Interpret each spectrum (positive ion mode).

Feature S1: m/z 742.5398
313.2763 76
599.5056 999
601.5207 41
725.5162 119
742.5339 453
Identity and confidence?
[M+NH4]+ of C41H73O8P; a weak lead is CCCCCC=CCC=CCC=CCC=CCCCC(=O)OC(COC(=O)CCCCCCCCCCCCCCC)COP(=O)(O)OCC or something close to it. Class: Glycerophospholipids. tR 5.9 min.
Possible structures for C41H73O8P [M+NH4]+ (probability): CCCCCC=CCC=CCC=CCC=CCCCC(=O)OC(COC(=O)CCCCCCCCCCCCCCC)COP(=O)(O)OCC: 0.52; CCCCCC=CCC=CCC=CCC=CCCCC(=O)OCC(COP(=O)(O)OCC)OC(=O)CCCCCCCCCCCCCCC (in silico): 0.03; not listed: 0.45
Annotated peaks: 599.5056 = C39H67O4+; 601.5207 = C39H69O4+; 742.5339 = C41H77NO8P+ precursor

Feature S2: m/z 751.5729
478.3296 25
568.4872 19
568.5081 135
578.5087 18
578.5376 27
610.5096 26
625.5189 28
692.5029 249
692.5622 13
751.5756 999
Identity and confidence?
Composition C41H81N2NaO6P+; not identified further. tR 6.1 min.

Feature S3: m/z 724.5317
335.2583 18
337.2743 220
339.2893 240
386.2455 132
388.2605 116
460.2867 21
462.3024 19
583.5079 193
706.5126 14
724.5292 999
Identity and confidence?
Tentatively the lipid PE O-36:5 (C41H74NO7P, [M+H]+). tR 6.4 min.
Annotated peaks: 335.2583 = C21H35O3+; 337.2743 = C21H37O3+; 339.2893 = C21H39O3+; 388.2605 = C20H39NO4P+; 583.5079 = C39H67O3+; 706.5126 = C41H73NO6P+ loss of H2O; 724.5292 = C41H75NO7P+ precursor

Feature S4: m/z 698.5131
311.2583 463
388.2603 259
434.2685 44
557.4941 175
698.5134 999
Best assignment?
Tentatively the lipid PE O-34:4 (C39H72NO7P, [M+H]+). tR 6.2 min.
Annotated peaks: 311.2583 = C19H35O3+; 388.2603 = C20H39NO4P+; 434.2685 = C21H41NO6P+; 557.4941 = C37H65O3+; 698.5134 = C39H73NO7P+ precursor

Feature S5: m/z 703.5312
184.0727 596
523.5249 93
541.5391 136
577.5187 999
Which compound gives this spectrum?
Ranked ion formulas (unconfirmed): C38H75N2O7S+ 0.19. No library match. tR 6.3 min.

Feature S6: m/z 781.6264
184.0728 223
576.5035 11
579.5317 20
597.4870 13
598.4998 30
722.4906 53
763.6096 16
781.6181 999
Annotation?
Likely the lipid SM 40:4;O2 (C45H85N2O6P, [M+H]+). tR 6.3 min.
Annotated peaks: 184.0728 = C5H15NO4P+; 763.6096 = C45H84N2O5P+ loss of H2O; 781.6181 = C45H86N2O6P+ precursor

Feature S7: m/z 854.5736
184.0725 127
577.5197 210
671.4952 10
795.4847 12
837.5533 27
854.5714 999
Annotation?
Ion formula probably C43H85NO13P+. tR 5.7 min.
Annotated peaks: 184.0725 = C5H15NO4P+; 577.5197 = C37H69O4+; 854.5714 = C43H85NO13P+ precursor

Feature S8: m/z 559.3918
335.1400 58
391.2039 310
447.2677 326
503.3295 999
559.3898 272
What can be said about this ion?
C34H56O4P+; most likely C34H55O4P as [M+H]+. No structure assigned. tR 5.8 min.
Annotated peaks: 335.1400 = C18H24O4P+; 391.2039 = C22H32O4P+; 447.2677 = C26H40O4P+; 503.3295 = C30H48O4P+ loss of C4H8; 559.3898 = C34H56O4P+ precursor

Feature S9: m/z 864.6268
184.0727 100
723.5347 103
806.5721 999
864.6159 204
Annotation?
Ion formula probably C46H88NO13+. What was isolated is the M+2 isotope of that ion. tR 6.1 min.

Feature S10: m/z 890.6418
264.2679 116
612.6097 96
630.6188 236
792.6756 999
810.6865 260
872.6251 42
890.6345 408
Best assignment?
Composition C48H92NO11S+; not identified further. A better scan would help confirm this. tR 6.8 min.

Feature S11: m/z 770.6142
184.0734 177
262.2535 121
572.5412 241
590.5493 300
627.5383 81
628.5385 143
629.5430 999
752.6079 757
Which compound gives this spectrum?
Composition C44H84NO9+; not identified further. A better scan would help confirm this. tR 6.8 min.

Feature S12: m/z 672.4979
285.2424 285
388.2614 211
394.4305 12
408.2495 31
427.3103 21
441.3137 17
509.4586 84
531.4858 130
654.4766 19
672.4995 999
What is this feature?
Tentatively the lipid PE O-32:3 (C37H70NO7P, [M+H]+). tR 6.1 min.
Annotated peaks: 285.2424 = C17H33O3+; 388.2614 = C20H39NO4P+; 408.2495 = C19H39NO6P+; 441.3137 = C25H46O4P+; 672.4995 = C37H71NO7P+ precursor

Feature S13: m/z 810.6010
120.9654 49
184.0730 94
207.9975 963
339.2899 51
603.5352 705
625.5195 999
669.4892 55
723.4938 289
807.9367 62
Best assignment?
Ion formula probably C46H85NO8P+. A better scan would help confirm this. tR 6.0 min.
Annotated peaks: 184.0730 = C5H15NO4P+; 339.2899 = C21H39O3+; 603.5352 = C39H71O4+; 723.4938 = C41H72O8P+ loss of C5H13N

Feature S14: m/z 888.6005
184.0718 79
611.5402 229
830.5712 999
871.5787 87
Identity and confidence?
Ion formula probably C47H87NO12P+. A better scan would help confirm this. tR 5.7 min.

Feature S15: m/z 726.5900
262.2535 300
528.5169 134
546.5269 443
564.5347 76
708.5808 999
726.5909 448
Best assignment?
Composition C42H80NO8+; not identified further. tR 6.3 min.

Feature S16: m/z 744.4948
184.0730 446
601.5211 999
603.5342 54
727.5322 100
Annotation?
Ranked ion formulas (unconfirmed): C41H72NNaO7P+ 0.46. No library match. tR 6.0 min.

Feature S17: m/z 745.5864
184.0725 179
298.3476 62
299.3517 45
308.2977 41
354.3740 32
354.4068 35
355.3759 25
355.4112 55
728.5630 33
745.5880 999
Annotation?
Ion formula probably C41H82N2O7P+. tR 5.8 min.
Annotated peaks: 184.0725 = C5H15NO4P+; 298.3476 = C20H44N+; 354.3740 = C23H48NO+; 745.5880 = C41H82N2O7P+ precursor

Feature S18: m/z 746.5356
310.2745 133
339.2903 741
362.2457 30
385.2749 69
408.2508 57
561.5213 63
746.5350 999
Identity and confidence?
Tentatively the lipid PS O-34:2 (C40H76NO9P, [M+H]+). tR 6.0 min.
Annotated peaks: 310.2745 = C19H36NO2+; 339.2903 = C21H39O3+; 385.2749 = C25H37O3+; 561.5213 = C37H69O3+; 746.5350 = C40H77NO9P+ precursor

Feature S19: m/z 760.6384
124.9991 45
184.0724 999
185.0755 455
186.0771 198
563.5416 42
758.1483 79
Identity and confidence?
[M+H]+ of SM 38:1;O2, C43H87N2O6P. What was isolated is the M+1 isotope of that ion. tR 6.3 min.

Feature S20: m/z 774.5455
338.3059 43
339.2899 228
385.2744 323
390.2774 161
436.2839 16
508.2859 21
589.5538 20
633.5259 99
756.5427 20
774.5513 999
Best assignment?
Mass differences fit C2H8NO4P to 633.5259. No confident formula. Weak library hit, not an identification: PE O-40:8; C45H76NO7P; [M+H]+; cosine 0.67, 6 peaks. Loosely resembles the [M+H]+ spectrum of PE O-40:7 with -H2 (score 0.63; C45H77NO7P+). tR 6.7 min.

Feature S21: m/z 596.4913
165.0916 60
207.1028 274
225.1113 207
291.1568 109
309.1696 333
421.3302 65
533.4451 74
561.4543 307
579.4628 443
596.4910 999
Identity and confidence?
Ion formula probably C35H66NO6+. tR 6.4 min.
Annotated peaks: 165.0916 = C10H13O2+; 207.1028 = C15H13N+•; 225.1113 = C12H17O4+; 309.1696 = C17H25O5+; 421.3302 = C26H45O4+; 533.4451 = C33H59NO4+•; 579.4628 = C35H63O6+ loss of NH3; 596.4910 = C35H66NO6+ precursor

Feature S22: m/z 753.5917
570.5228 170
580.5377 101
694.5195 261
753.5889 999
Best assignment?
Ion formula probably C41H83N2NaO6P+. A better scan would help confirm this. tR 6.5 min.

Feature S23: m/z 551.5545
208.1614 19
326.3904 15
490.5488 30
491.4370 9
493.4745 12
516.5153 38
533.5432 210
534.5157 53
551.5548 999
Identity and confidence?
Mass differences fit H2O to 533.5432, H2O + NH3 to 516.5153. No confident formula. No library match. tR 6.0 min.

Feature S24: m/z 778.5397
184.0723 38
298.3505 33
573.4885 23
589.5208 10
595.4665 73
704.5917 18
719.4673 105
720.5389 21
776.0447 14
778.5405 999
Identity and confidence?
Likely the lipid PC 36:6 (C44H76NO8P, [M+H]+). tR 5.8 min.
Annotated peaks: 184.0723 = C5H15NO4P+; 573.4885 = C37H65O4+; 719.4673 = C41H68O8P+ loss of C3H9N; 778.5405 = C44H77NO8P+ precursor

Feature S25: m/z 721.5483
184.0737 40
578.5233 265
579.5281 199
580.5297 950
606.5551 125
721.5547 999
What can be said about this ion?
Mass differences fit C2H8NO4P to 580.5297. Ranked ion formulas (unconfirmed): C38H78N2O8P+ 0.24. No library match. tR 6.9 min.

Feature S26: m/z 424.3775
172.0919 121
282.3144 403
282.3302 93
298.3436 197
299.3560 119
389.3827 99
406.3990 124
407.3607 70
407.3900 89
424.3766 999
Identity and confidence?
Ion formula probably C26H50NO3+. A better scan would help confirm this. tR 5.8 min.

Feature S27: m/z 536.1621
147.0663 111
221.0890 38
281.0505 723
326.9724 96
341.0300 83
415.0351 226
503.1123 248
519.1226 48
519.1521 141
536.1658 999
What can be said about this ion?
Likely siloxane background ion. tR 6.9 min.

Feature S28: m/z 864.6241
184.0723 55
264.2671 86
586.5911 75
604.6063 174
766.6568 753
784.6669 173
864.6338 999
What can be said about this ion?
Mass differences fit SO3 to 784.6669. No confident formula. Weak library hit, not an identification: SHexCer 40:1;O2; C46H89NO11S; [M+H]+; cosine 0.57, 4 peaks. tR 6.8 min.

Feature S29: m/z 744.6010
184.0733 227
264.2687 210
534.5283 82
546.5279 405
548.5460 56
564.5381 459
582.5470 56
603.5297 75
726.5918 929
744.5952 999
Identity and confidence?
Ion formula probably C42H82NO9+. tR 6.6 min.

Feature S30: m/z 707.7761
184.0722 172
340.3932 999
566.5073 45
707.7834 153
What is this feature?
Ranked ion formulas (unconfirmed): C47H99N2O+ 0.10. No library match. tR 6.5 min.

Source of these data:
Source: Mus musculus
Treatment: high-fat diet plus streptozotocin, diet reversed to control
Strain: C57BL/6
Material: dorsal root ganglia
Time: 24 weeks of age
Dataset: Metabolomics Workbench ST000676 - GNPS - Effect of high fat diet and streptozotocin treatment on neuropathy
